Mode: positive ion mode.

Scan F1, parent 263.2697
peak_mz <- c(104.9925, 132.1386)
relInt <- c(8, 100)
ann <- c(NA, "C7H18NO+ (loss of C7H17NO)")
Ion formula probably C14H35N2O2+. Estimated probability 0.74. Observed at 32.4 min.

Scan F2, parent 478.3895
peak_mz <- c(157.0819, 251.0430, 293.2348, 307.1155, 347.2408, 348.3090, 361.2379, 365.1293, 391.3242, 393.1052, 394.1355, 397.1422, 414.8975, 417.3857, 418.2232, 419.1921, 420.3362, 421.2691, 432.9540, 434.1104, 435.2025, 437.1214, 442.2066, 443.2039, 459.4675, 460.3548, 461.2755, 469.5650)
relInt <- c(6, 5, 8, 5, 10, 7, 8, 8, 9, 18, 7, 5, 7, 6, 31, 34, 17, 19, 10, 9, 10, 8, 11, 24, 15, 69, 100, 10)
Ion formula probably C29H52NO4+. A better scan would help confirm this. Observed at 32.4 min.

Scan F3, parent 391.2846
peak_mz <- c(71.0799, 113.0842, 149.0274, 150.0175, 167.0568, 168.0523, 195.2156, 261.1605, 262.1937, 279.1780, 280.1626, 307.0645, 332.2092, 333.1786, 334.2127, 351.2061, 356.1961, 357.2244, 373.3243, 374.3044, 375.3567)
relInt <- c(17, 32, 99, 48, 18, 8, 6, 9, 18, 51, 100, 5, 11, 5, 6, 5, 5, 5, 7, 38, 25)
Ion formula probably C24H39O4+. Some main peaks are unassigned, so the spectrum may be mixed. Observed at 32.6 min.

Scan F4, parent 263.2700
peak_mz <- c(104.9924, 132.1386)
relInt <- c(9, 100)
ann <- c(NA, "C7H18NO+ (loss of C7H17NO)")
Ion formula probably C14H35N2O2+. Estimated probability 0.74. Observed at 33.4 min.

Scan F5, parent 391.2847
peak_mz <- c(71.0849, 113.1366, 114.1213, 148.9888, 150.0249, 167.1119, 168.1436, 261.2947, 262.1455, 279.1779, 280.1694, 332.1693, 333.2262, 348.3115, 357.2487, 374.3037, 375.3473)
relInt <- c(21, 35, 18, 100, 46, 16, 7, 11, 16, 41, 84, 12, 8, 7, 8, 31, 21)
Ion formula probably C24H39O4+. Some main peaks are unassigned, so the spectrum may be mixed. Observed at 33.6 min.

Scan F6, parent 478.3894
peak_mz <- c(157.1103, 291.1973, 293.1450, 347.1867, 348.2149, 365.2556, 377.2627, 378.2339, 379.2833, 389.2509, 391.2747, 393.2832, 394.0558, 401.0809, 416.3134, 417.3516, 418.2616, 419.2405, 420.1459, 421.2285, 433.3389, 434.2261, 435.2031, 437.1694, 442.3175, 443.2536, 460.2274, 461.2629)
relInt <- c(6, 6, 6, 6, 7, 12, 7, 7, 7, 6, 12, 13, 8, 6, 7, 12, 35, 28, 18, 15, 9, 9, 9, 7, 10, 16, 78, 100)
Ion formula probably C29H52NO4+. Observed at 33.7 min.

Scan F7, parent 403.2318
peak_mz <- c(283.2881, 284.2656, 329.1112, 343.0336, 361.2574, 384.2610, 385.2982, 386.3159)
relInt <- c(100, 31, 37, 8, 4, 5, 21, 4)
Ion formula probably C20H35O8+. A better scan would help confirm this. Observed at 33.7 min.

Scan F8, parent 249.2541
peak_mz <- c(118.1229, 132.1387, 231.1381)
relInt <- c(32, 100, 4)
Low-mass fragments fit 132.1387 C7H18NO+, 118.1229 C6H16NO+. No formula scored well. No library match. Observed at 33.8 min.

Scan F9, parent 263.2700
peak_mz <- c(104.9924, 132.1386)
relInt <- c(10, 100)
ann <- c(NA, "C7H18NO+ (loss of C7H17NO)")
Ion formula probably C14H35N2O2+. Estimated probability 0.74. Observed at 33.9 min.

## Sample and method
Acquired on: LTQ Velos ETD
Study design: Plasma lipidomics (LC-MS/MS) and metabolomics of patients with undiagnosed diseases and their family members, compared with a reference population of healthy individuals. Runs include blanks and NIST plasma and pooled QC samples across batches.
Run type: pooled QC
Method: LC-MS/MS lipidomics, positive mode
Dataset: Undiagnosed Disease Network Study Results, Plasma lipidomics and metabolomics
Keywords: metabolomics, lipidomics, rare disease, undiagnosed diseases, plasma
